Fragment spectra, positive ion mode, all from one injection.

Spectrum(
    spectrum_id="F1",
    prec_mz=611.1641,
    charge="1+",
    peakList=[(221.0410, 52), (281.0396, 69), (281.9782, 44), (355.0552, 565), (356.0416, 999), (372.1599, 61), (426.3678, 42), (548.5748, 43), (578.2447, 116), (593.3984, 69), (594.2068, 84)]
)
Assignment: Reads as siloxane background ion. This scan alone may not settle the call. Eluted at 1620 s.

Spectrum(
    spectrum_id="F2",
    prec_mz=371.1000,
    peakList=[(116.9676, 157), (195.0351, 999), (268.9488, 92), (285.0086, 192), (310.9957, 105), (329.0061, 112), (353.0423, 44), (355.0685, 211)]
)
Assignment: Reads as siloxane background ion. This scan alone may not settle the call. Eluted at 1627 s.

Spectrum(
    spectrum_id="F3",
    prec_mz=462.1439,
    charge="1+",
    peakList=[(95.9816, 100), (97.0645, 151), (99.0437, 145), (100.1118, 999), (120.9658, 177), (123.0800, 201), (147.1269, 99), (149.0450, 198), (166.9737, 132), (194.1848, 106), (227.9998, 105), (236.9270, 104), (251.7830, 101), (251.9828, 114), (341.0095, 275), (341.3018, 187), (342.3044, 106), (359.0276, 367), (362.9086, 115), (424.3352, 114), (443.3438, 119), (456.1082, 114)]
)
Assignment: Reads as siloxane background ion. Eluted at 1640 s.

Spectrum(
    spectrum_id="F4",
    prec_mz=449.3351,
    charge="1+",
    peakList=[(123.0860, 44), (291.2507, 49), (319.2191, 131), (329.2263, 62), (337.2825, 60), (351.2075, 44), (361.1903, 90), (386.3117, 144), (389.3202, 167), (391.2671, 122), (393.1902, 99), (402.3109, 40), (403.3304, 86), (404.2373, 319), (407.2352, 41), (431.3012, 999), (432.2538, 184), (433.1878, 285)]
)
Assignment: Best ion formula, uncertain: C26H45N2O4+. Eluted at 1655 s.

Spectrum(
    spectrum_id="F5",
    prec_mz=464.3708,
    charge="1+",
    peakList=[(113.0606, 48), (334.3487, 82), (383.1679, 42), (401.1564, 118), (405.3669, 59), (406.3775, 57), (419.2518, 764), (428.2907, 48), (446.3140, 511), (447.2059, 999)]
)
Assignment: Best ion formula, uncertain: C28H50NO4+. Much of the strong signal is not assigned to this ion. Eluted at 1666 s.

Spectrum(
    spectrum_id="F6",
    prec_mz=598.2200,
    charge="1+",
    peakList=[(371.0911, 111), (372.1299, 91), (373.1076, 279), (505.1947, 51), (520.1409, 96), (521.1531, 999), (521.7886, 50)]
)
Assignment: Candidate ion formulas, none certain: C26H36N3O13+, score 0.10. Eluted at 1739 s.

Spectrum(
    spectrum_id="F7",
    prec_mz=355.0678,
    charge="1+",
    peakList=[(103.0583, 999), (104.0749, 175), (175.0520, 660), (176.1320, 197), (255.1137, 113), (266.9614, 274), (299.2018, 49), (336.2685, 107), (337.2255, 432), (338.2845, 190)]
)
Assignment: Reads as siloxane background ion. This scan alone may not settle the call. Eluted at 1778 s.

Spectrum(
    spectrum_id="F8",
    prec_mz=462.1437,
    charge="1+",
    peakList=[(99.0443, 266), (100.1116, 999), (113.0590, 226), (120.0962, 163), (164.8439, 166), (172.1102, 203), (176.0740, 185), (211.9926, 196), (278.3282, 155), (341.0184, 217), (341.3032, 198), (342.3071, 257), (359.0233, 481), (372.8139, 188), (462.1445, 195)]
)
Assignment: Fragments with one fitting formula: 100.1116 C6H14N+, 99.0443 C5H7O2+. Eluted at 1877 s.

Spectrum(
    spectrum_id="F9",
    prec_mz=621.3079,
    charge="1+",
    peakList=[(215.1048, 41, "C14H15O2+"), (241.1842, 73), (271.2021, 137), (279.1092, 58), (335.1813, 172), (433.1769, 154), (453.1374, 42), (509.2339, 384, "C30H39O3P2+"), (565.2844, 999, "C30H47O6P2+ loss of C3H4O")]
)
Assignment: Likely formula C33H50O7P2 ([M+H]+, ion C33H51O7P2+). This scan alone may not settle the call. Eluted at 1889 s.
Possible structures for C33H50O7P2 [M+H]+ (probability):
  CC(C)(C)c1ccc(OP2OCC3(CO2)COP(=O)(Oc2ccc(C(C)(C)C)cc2C(C)(C)C)OC3)c(C(C)(C)C)c1: 29%
  CC(C)(C)c1ccc(OP2(=O)OCC3(CO2)COP(=O)(c2ccc(C(C)(C)C)cc2C(C)(C)C)OC3)c(C(C)(C)C)c1 (in silico): 3%
  not listed: 68%

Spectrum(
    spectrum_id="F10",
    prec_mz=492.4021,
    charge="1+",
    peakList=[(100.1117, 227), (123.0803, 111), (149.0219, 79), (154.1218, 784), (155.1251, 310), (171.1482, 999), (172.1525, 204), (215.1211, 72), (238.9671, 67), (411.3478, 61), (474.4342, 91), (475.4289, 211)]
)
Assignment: Fragments with one fitting formula: 123.0803 C8H11O+, 100.1117 C6H14N+. Eluted at 1903 s.

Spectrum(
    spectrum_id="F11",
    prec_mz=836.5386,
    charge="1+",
    peakList=[(91.0538, 107, "C7H7+"), (93.0694, 67, "C7H9+"), (95.0852, 132, "C7H11+"), (97.1008, 66, "C7H13+"), (105.0693, 73, "C8H9+"), (109.1007, 91, "C8H13+"), (119.0849, 84, "C9H11+"), (120.9654, 91), (123.1163, 63, "C9H15+"), (131.0848, 119, "C10H11+"), (133.1006, 63, "C10H13+"), (145.1005, 69, "C11H13+"), (184.0722, 450, "C5H15NO4P+"), (207.9967, 545), (341.3030, 235, "C21H41O3+"), (354.2982, 64, "C21H40NO3+"), (629.5446, 79, "C41H73O4+"), (651.5306, 999), (652.5977, 82, "C44H78NO2+"), (653.6006, 65), (748.4909, 189, "C42H71NO8P+ loss of C4H8O2"), (749.4941, 135)]
)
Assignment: A weak lead: PS 40:6, C46H78NO10P, [M+H]+. Eluted at 1913 s.

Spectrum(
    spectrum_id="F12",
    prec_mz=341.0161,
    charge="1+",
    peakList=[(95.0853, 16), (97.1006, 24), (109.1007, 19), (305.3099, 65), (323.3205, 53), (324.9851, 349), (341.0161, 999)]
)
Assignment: Candidate ion formulas, none certain: C14H14ClN2O2S2+, score 0.18. Fragments with one fitting formula: 109.1007 C8H13+, 97.1006 C7H13+. Eluted at 1936 s.

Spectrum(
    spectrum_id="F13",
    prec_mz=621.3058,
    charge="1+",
    peakList=[(117.0095, 95), (147.1158, 31, "C11H15+"), (159.0795, 18, "C11H11O+"), (213.1622, 17, "C16H21+"), (215.1417, 44, "C15H19O+"), (223.0507, 56, "C11H12O3P+"), (243.1731, 18, "C17H23O+"), (244.9950, 16), (271.2043, 90, "C19H27O+"), (279.1132, 76, "C15H20O3P+"), (321.0270, 29, "C11H15O7P2+"), (335.1749, 64), (363.1694, 25), (377.0897, 95, "C15H23O7P2+"), (397.0571, 19, "C17H19O7P2+"), (433.1516, 157, "C19H31O7P2+"), (453.1201, 76, "C21H27O7P2+"), (479.1731, 21, "C24H33O6P2+"), (509.1822, 190, "C25H35O7P2+"), (535.2339, 35, "C28H41O6P2+ loss of C5H10O"), (565.2457, 83, "C29H43O7P2+ loss of C4H8"), (621.3071, 999, "C33H51O7P2+ precursor")]
)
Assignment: Best ion formula, uncertain: C33H51O7P2+. Eluted at 1974 s.
Possible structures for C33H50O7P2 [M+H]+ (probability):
  CC(C)(C)c1ccc(OP2OCC3(CO2)COP(=O)(Oc2ccc(C(C)(C)C)cc2C(C)(C)C)OC3)c(C(C)(C)C)c1: 53%
  not listed: 47%

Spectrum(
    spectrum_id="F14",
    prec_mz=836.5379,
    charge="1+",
    peakList=[(91.0539, 130, "C7H7+"), (93.0694, 108, "C7H9+"), (95.0851, 164, "C7H11+"), (97.1009, 82, "C7H13+"), (105.0695, 97, "C8H9+"), (107.0850, 65, "C8H11+"), (109.1006, 109, "C8H13+"), (117.0691, 70, "C9H9+"), (119.0848, 113, "C9H11+"), (120.9656, 115), (131.0849, 117, "C10H11+"), (133.1005, 85, "C10H13+"), (145.1004, 96, "C11H13+"), (184.0722, 456, "C5H15NO4P+"), (207.9967, 602), (341.3030, 281, "C21H41O3+"), (385.2718, 73, "C25H37O3+"), (629.5454, 88, "C41H73O4+"), (651.5303, 999), (652.5962, 101), (748.4894, 217, "C42H71NO8P+ loss of C4H8O2"), (749.4933, 152)]
)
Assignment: A weak lead: PS 40:6, C46H78NO10P, [M+H]+. Eluted at 1981 s.

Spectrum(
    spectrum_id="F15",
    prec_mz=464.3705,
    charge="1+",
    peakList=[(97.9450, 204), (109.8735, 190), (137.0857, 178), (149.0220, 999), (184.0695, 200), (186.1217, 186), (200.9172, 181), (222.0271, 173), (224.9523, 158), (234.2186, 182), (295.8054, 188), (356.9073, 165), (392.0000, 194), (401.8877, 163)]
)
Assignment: Composition C28H50NO4+; not identified further. Much of the strong signal is not assigned to this ion. Eluted at 1996 s.

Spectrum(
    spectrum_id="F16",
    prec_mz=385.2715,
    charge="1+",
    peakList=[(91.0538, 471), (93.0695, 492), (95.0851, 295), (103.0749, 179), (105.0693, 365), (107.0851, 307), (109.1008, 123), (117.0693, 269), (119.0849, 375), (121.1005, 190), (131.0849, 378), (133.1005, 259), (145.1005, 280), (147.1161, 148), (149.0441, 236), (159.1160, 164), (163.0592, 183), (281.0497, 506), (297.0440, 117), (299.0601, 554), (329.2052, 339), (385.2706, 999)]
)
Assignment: Fragments with one fitting formula: 159.1160 C12H15+, 147.1161 C11H15+, 145.1005 C11H13+, 133.1005 C10H13+, 131.0849 C10H11+, 121.1005 C9H13+, 119.0849 C9H11+, 117.0693 C9H9+, 109.1008 C8H13+, 107.0851 C8H11+, 105.0693 C8H9+, 103.0749 C5H11O2+, 95.0851 C7H11+, 93.0695 C7H9+, 91.0538 C7H7+. Commonly read as 91.0538 (benzyl or tropylium), though other structures fit. Eluted at 2005 s.

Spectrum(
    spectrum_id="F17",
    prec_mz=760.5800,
    peakList=[(183.9546, 999), (184.9279, 57), (281.0099, 79), (282.0466, 44), (283.0540, 54), (431.0797, 59), (449.3709, 51), (450.3143, 55), (503.0918, 48), (504.2633, 74), (505.1996, 87), (575.5045, 294, "C40H65NO+•"), (619.3675, 53), (742.6227, 99)]
)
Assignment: A weak lead: PC 34:1, C42H83NO8P, [M]+. Eluted at 2017 s.

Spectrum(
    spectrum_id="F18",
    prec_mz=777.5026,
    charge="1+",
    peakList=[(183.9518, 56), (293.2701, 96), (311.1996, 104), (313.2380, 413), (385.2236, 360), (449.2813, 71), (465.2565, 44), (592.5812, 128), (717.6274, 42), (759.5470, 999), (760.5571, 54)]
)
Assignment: Best ion formula, uncertain: C44H74O9P+. This scan alone may not settle the call. Much of the strong signal is not assigned to this ion. Eluted at 2034 s.

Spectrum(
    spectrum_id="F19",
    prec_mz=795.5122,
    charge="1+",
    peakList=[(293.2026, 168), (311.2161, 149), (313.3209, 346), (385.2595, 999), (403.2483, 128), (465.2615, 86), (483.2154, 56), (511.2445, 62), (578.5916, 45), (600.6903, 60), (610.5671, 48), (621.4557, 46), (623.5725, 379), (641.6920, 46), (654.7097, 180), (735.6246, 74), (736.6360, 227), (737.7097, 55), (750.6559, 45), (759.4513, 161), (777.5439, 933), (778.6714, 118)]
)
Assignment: Composition C44H76O10P+; not identified further. This scan alone may not settle the call. Eluted at 2050 s.

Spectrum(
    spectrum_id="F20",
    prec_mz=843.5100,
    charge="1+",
    peakList=[(407.1928, 65, "C20H33NaO5P+"), (459.2214, 542), (505.1974, 999, "C26H34O8P+"), (507.1786, 57), (658.6580, 74), (743.5287, 55, "C43H77NaO6P+ loss of C3O4"), (825.5383, 226)]
)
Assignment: Best ion formula, uncertain: C46H77NaO10P+. Eluted at 2062 s.

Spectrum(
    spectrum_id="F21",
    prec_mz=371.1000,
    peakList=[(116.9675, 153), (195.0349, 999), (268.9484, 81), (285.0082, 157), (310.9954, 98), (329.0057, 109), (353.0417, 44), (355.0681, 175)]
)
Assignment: Reads as siloxane background ion. Eluted at 2074 s.

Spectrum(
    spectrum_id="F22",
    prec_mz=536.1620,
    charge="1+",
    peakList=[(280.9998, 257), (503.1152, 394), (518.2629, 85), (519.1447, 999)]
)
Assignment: Reads as siloxane background ion. This scan alone may not settle the call. Eluted at 2084 s.

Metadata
Organism: Mus musculus
MS platform: LTQ Orbitrap Velos
Material: lung
Method: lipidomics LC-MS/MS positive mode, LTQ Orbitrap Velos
Time: 4 days
Data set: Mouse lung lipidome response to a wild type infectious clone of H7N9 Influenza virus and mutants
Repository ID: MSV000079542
